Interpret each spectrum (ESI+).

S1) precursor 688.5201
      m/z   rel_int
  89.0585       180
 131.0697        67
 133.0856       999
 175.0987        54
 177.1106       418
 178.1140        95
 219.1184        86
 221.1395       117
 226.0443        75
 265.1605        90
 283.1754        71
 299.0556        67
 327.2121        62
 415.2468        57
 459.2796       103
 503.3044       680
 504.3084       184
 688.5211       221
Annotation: C34H74NO12+; most likely C34H70O12 as [M+NH4]+. No structure assigned. Confidence 0.74. tR 6.4 min.
Assigned peaks: m/z 89.0585 C4H9O2+ | m/z 131.0697 C6H11O3+ | m/z 133.0856 C6H13O3+ | m/z 177.1106 C8H17O4+ | m/z 283.1754 C12H27O7+ | m/z 327.2121 C18H31O5+ | m/z 459.2796 C20H43O11+ | m/z 503.3044 C22H47O12+ | m/z 688.5211 C34H74NO12+ (precursor)

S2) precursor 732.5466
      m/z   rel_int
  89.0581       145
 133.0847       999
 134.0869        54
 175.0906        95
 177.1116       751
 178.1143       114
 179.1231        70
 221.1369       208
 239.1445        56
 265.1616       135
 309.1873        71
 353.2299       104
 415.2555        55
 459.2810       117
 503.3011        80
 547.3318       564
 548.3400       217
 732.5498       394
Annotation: C36H78NO13+; most likely C36H74O13 as [M+NH4]+. No structure assigned. Confidence 0.83. tR 6.4 min.
Assigned peaks: m/z 89.0581 C4H9O2+ | m/z 133.0847 C6H13O3+ | m/z 177.1116 C8H17O4+ | m/z 221.1369 C10H21O5+ | m/z 265.1616 C12H25O6+ | m/z 309.1873 C14H29O7+ | m/z 353.2299 C20H33O5+ | m/z 459.2810 C20H43O11+ | m/z 503.3011 C22H47O12+ | m/z 547.3318 C24H51O13+ | m/z 732.5498 C36H78NO13+ (precursor)
Candidates for C36H74O13 [M+NH4]+, with the chance of each: 24% CCCCCCCCCCCCOCCOCCOCCOCCOCCOCCOCCOCCOCCOCCOCCOCCO | 4% CCCCCCCCCCC(C)OCCOCCOCCOCCOCCOCCOCCOCCOCCOCCOCCOCCO (in silico) | 72% something else

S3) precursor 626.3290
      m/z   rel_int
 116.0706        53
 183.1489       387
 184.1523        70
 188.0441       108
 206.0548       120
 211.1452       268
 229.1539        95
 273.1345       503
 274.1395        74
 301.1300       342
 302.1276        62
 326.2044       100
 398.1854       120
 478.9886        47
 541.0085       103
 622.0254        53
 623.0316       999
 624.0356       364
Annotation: C31H44N7O7+; most likely C31H43N7O7 as [M+H]+. No structure assigned. Confidence 0.95. tR 6.0 min.
Assigned peaks: m/z 116.0706 C5H10NO2+ | m/z 183.1489 C10H19N2O+ | m/z 188.0441 C9H6N3O2+ | m/z 206.0548 C9H8N3O3+ | m/z 211.1452 C16H19+ | m/z 229.1539 C11H21N2O3+ | m/z 273.1345 C14H17N4O2+ | m/z 302.1276 C19H16N3O+

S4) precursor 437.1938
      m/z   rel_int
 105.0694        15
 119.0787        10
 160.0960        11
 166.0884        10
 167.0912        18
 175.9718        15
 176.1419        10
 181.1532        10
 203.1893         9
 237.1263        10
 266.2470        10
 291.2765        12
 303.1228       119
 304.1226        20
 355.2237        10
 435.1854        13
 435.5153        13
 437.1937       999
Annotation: C24H30NaO6+; most likely C24H30O6 as [M+Na]+. No structure assigned. This scan alone may not settle the call. Confidence 0.91. tR 6.2 min.
Assigned peaks: m/z 105.0694 C8H9+ | m/z 167.0912 C6H15O5+ | m/z 237.1263 C17H17O+ | m/z 303.1228 C17H19O5+ | m/z 437.1937 C24H30NaO6+ (precursor)
Candidates for C24H30O6 [M+Na]+, with the chance of each: 21% Dimethyldibenzylidene sorbitol, Cc1ccc(C2OC3COC(c4ccc(C)c(C)c4)OC3C(C(O)CO)O2)cc1C | 5% CCc1ccc(C2OC3COC(c4ccc(CC)cc4)OC3C(C(O)CO)O2)cc1 | 4% Cc1ccc(C2OC3COC(c4ccc(C)cc4C)OC3C(C(O)CO)O2)c(C)c1 | 4% Cc1ccc(C2OCC(C3OC(c4ccc(C)c(C)c4)OC3C(O)CO)O2)cc1C | 66% something else

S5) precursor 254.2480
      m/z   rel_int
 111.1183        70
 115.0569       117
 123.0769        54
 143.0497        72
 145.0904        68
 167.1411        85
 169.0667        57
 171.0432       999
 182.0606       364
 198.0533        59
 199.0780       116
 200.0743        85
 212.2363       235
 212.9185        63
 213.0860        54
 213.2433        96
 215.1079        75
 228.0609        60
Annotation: Ion formula probably C16H32NO+. May be an in-source fragment. Much of the strong signal is not assigned to this ion. tR 6.1 min.

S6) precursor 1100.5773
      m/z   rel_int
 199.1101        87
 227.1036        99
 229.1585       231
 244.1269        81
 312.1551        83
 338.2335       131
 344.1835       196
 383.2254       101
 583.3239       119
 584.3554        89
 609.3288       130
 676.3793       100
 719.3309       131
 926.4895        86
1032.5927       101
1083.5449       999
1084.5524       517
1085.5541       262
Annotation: Neutral losses: NH3 to 1083.5449. tR 6.0 min.

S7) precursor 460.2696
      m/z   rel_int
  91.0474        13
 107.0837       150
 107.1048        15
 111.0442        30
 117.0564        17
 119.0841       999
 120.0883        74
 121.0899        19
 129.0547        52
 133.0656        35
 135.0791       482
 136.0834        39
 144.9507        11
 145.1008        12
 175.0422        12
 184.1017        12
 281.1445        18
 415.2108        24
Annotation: Composition C26H38NO6+; not identified further. This scan alone may not settle the call. Confidence 0.95. tR 6.2 min.
Assigned peaks: m/z 107.0837 C8H11+ | m/z 119.0841 C9H11+ | m/z 129.0547 C6H9O3+ | m/z 135.0791 C9H11O+

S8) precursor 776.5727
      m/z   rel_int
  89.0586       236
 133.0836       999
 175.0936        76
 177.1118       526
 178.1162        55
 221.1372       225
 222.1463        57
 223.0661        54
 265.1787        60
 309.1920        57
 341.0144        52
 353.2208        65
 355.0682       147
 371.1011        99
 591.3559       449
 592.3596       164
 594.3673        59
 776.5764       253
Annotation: Ion formula probably C38H82NO14+. The call may need more than this one scan. Confidence 0.60. tR 6.4 min.
Assigned peaks: m/z 89.0586 C4H9O2+ | m/z 177.1118 C8H17O4+ | m/z 221.1372 C10H21O5+ | m/z 222.1463 C13H20NO2+ | m/z 265.1787 C16H25O3+ | m/z 591.3559 C26H55O14+ | m/z 776.5764 C38H82NO14+ (precursor)
Candidates for C38H78O14 [M+NH4]+, with the chance of each: 20% CCCCCCCCCCCCOCCOCCOCCOCCOCCOCCOCCOCCOCCOCCOCCOCCOCCO | 80% something else

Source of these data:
Sample origin: Staphylococcus aureus
MS platform: impact
Medium: CA-MHB
Method: positive polarity, MS2
Strain: D712
Time: 1.50 h
Study: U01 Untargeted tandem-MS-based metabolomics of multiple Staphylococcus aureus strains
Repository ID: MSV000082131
